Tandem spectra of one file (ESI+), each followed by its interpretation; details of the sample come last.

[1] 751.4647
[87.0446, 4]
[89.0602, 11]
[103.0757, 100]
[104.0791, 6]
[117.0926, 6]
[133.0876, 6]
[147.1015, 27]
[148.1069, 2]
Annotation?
Tentative composition C34H71O17+. (p = 0.64). Observed at 205 s.
Assigned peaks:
- m/z 89.0602 C4H9O2+
- m/z 103.0757 C5H11O2+
- m/z 117.0926 C6H13O2+
- m/z 147.1015 C7H15O3+
Chance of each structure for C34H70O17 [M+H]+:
- 46% COCCOCCOCCOCCOCCOCCOCCOCCOCCOCCOCCOCCOCCOCCOCCOCCOC
- 54% none of these

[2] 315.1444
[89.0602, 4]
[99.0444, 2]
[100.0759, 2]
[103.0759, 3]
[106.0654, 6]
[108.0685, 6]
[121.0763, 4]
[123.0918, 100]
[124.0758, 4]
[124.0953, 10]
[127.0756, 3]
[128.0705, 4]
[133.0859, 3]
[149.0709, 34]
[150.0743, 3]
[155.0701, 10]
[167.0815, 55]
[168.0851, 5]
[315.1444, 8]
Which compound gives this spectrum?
Formula candidates: C16H19N4O3+ (score 0.41, explains 91%). Observed at 205 s.

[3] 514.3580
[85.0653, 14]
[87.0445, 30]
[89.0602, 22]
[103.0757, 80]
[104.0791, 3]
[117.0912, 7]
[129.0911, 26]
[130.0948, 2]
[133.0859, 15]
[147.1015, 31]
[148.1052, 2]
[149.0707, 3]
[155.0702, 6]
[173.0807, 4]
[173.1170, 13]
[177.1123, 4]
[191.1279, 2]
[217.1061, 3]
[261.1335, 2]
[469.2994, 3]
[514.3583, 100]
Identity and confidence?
Fragments with one fitting formula: 89.0602 C4H9O2+, 87.0445 C4H7O2+. Formula candidates: C24H52NO10+ (score 0.21, explains 90%). Observed at 206 s.

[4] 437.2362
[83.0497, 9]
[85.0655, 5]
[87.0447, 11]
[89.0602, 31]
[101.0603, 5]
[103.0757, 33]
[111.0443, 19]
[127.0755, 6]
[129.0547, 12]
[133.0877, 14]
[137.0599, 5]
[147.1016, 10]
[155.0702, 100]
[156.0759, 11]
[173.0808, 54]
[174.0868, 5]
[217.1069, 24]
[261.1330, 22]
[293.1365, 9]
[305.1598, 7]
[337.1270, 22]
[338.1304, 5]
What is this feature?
Likely formula C20H36O10 ([M+H]+, ion C20H37O10+). (p = 0.89). Observed at 207 s.
Assigned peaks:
- m/z 83.0497 C5H7O+
- m/z 85.0655 C5H9O+
- m/z 87.0447 C4H7O2+
- m/z 89.0602 C4H9O2+
- m/z 101.0603 C5H9O2+
- m/z 103.0757 C5H11O2+
- m/z 111.0443 C6H7O2+
- m/z 127.0755 C7H11O2+
- m/z 129.0547 C6H9O3+
- m/z 137.0599 C8H9O2+
- m/z 147.1016 C7H15O3+
- m/z 173.0808 C8H13O4+
- m/z 217.1069 C10H17O5+
- m/z 261.1330 C12H21O6+
- m/z 305.1598 C14H25O7+
Chance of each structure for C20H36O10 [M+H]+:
- 14% O=C1CCCCC(=O)OCCOCCOCCOCCOCCOCCOCCO1 (in silico)
- 86% none of these

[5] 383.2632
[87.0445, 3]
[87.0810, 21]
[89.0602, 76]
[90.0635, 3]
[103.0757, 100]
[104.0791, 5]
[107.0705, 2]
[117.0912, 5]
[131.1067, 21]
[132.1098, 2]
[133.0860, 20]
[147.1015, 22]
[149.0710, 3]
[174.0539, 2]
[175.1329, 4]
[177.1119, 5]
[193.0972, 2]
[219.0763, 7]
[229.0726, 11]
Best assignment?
[M+H]+ of C18H38O8; best candidate, uncertain: CCCOCCOCCOCCOCCOCCOCCOCCOC. (p = 0.52). Observed at 208 s.
Assigned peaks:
- m/z 87.0810 C5H11O+
- m/z 89.0602 C4H9O2+
- m/z 103.0757 C5H11O2+
- m/z 117.0912 C6H13O2+
- m/z 131.1067 C7H15O2+
- m/z 147.1015 C7H15O3+
- m/z 175.1329 C9H19O3+
- m/z 177.1119 C8H17O4+
Chance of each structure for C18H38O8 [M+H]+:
- 52% CCCOCCOCCOCCOCCOCCOCCOCCOC
- 13% COCCOCCOCCOCCOCCOCCOCCOC(C)C
- 35% none of these

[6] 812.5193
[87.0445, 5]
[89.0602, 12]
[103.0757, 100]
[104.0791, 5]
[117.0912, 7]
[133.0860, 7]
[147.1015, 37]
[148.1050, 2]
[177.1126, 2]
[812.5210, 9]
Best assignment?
[M+NH4]+ of C36H74O18; best candidate, uncertain: COCCOCCOCCOCCOCCOCCOCCOCCOCCOCCOCCOCCOCCOCCOCCOCCOCCOC. (p = 0.58). Observed at 208 s.
Assigned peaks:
- m/z 87.0445 C4H7O2+
- m/z 89.0602 C4H9O2+
- m/z 103.0757 C5H11O2+
- m/z 117.0912 C6H13O2+
- m/z 147.1015 C7H15O3+
- m/z 812.5210 precursor
Chance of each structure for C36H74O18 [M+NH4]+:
- 58% COCCOCCOCCOCCOCCOCCOCCOCCOCCOCCOCCOCCOCCOCCOCCOCCOCCOC
- 5% COCCOCCOCCOCCOCCOCC(COCCOCCOCCOCCOCCOC)OCCOCCOCCOCCOCCOC
- 37% none of these

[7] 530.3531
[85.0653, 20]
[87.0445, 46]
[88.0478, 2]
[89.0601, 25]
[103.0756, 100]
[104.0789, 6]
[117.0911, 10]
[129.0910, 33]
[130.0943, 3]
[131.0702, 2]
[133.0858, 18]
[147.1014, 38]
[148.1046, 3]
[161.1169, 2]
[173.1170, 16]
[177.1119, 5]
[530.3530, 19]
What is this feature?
[M+NH4]+ of C24H48O11; best candidate, uncertain: C=CCOCCOCCOCCOCCOCCOCCOCCOCCOCCOCCOC. (p = 0.53). Observed at 209 s.
Assigned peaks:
- m/z 85.0653 C5H9O+
- m/z 87.0445 C4H7O2+
- m/z 89.0601 C4H9O2+
- m/z 103.0756 C5H11O2+
- m/z 117.0911 C6H13O2+
- m/z 129.0910 C7H13O2+
- m/z 147.1014 C7H15O3+
- m/z 173.1170 C9H17O3+
- m/z 177.1119 C8H17O4+
- m/z 530.3530 precursor
Chance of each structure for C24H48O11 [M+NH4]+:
- 53% C=CCOCCOCCOCCOCCOCCOCCOCCOCCOCCOCCOC
- 3% C=COCCCOCCOCCOCCOCCOCCOCCOCCOCCOCCOC
- 44% none of these

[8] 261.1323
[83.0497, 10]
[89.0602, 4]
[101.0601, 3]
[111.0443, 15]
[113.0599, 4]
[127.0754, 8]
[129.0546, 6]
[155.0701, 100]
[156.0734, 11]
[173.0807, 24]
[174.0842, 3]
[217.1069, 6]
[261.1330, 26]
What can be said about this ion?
Tentative composition C12H21O6+. May be an in-source fragment. (p = 0.88). Observed at 210 s.
Assigned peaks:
- m/z 83.0497 C5H7O+
- m/z 89.0602 C4H9O2+
- m/z 111.0443 C6H7O2+
- m/z 113.0599 C6H9O2+
- m/z 127.0754 C7H11O2+
- m/z 129.0546 C6H9O3+
- m/z 173.0807 C8H13O4+ loss of C4H8O2
- m/z 217.1069 C10H17O5+ loss of C2H4O
- m/z 261.1330 precursor

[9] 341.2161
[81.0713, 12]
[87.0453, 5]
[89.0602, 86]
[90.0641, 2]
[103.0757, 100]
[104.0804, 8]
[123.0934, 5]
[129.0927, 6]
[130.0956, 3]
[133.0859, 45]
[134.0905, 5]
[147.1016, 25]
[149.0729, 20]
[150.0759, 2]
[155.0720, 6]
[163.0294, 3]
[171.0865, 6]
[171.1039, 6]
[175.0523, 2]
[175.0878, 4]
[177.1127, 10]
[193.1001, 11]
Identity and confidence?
Tentatively COCCOCCOCCOCCOCCOCCOCCO or a related isomer (C15H32O8, [M+H]+). (p = 0.52). Observed at 210 s.
Assigned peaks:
- m/z 81.0713 C6H9+
- m/z 87.0453 C4H7O2+
- m/z 89.0602 C4H9O2+
- m/z 103.0757 C5H11O2+
- m/z 129.0927 C7H13O2+
- m/z 147.1016 C7H15O3+
- m/z 177.1127 C8H17O4+
Chance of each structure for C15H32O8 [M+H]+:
- 48% COCCOCCOCCOCCOCCOCCOCCO
- 52% none of these

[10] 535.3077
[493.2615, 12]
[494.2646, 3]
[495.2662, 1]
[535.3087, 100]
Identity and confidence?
[M+Na]+ of C24H48O11; best candidate, uncertain: C=CCOCCOCCOCCOCCOCCOCCOCCOCCOCCOCCOC. This scan alone may not settle the call. (p = 0.52). Observed at 210 s.
Assigned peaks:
- m/z 493.2615 C21H42NaO11+ loss of C3H6
- m/z 535.3087 precursor
Chance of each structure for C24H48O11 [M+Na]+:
- 52% C=CCOCCOCCOCCOCCOCCOCCOCCOCCOCCOCCOC
- 48% none of these

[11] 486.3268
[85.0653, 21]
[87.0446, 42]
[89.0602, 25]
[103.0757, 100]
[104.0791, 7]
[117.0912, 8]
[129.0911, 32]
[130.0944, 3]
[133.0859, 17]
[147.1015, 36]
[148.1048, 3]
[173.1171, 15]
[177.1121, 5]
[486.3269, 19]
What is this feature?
[M+NH4]+ of C22H44O10; best candidate, uncertain: C=CCOCCOCCOCCOCCOCCOCCOCCOCCOCCOC. (p = 0.61). Observed at 211 s.
Assigned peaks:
- m/z 85.0653 C5H9O+
- m/z 87.0446 C4H7O2+
- m/z 89.0602 C4H9O2+
- m/z 103.0757 C5H11O2+
- m/z 117.0912 C6H13O2+
- m/z 129.0911 C7H13O2+
- m/z 147.1015 C7H15O3+
- m/z 173.1171 C9H17O3+
- m/z 177.1121 C8H17O4+
- m/z 486.3269 precursor
Chance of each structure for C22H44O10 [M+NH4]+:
- 61% C=CCOCCOCCOCCOCCOCCOCCOCCOCCOCCOC
- 39% none of these

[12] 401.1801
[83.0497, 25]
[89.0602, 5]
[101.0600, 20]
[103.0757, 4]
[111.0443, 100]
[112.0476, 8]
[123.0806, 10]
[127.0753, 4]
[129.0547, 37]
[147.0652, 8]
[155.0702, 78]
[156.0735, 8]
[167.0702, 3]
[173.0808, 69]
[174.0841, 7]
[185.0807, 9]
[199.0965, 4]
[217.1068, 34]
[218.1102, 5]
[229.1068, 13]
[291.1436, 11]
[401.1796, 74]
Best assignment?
Likely magnesium adduct ion: MgC13H33N2O8S+. (p = 0.63). Observed at 211 s.

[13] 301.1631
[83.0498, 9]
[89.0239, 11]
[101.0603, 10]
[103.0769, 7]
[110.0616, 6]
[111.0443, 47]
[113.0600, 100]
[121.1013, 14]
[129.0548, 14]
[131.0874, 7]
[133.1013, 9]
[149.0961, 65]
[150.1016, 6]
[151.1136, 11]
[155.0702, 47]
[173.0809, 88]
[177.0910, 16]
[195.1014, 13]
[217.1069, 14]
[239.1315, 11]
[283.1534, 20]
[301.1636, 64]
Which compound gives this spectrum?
Tentative composition C13H26NaO6+. This ion alone may not settle the call. (p = 0.56). Observed at 212 s.
Assigned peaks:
- m/z 83.0498 C5H7O+
- m/z 89.0239 C3H5O3+
- m/z 101.0603 C5H9O2+
- m/z 103.0769 C5H11O2+
- m/z 111.0443 C6H7O2+
- m/z 113.0600 C6H9O2+
- m/z 121.1013 C9H13+
- m/z 129.0548 C6H9O3+
- m/z 131.0874 C10H11+
- m/z 149.0961 C10H13O+
- m/z 151.1136 C10H15O+
- m/z 173.0809 C8H13O4+
- m/z 177.0910 C11H13O2+
- m/z 283.1534 C13H24NaO5+ loss of H2O
- m/z 301.1636 precursor

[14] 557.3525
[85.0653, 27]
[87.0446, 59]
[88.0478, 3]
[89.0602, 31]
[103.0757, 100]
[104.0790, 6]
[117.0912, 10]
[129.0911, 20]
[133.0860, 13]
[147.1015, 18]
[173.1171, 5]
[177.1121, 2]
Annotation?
[M+H]+ of C26H52O12; best candidate, uncertain: C=CCOCCOCCOCCOCCOCCOCCOCCOCCOCCOCCOCCOC. Class: Organooxygen compounds. (p = 0.61). Observed at 213 s.
Assigned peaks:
- m/z 85.0653 C5H9O+
- m/z 87.0446 C4H7O2+
- m/z 89.0602 C4H9O2+
- m/z 103.0757 C5H11O2+
- m/z 117.0912 C6H13O2+
- m/z 129.0911 C7H13O2+
- m/z 147.1015 C7H15O3+
- m/z 173.1171 C9H17O3+
Chance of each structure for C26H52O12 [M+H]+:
- 61% C=CCOCCOCCOCCOCCOCCOCCOCCOCCOCCOCCOCCOC
- 6% COCCOCCOCCOCCOCCOCCOCCOCCOCCOCCOC1CCCCO1
- 3% C=COCCCOCCOCCOCCOCCOCCOCCOCCOCCOCCOCCOC
- 30% none of these

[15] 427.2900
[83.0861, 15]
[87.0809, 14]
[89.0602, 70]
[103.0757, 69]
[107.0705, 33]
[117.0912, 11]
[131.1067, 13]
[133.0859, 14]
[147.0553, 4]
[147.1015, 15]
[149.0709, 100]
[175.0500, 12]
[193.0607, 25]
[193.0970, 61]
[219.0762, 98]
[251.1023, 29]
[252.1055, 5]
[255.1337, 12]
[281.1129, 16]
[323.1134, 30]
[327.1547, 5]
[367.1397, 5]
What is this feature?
Tentative composition C20H43O9+. Much of the strong signal is not assigned to this ion. Observed at 214 s.

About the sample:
Organism: Homo sapiens
MS platform: Q Exactive
Preparation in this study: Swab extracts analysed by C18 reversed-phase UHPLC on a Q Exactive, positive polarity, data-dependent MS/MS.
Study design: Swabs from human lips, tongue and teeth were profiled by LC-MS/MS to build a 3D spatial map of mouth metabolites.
Method: C18 RP-UHPLC, Q Exactive, positive mode
Material: mouth swab
Data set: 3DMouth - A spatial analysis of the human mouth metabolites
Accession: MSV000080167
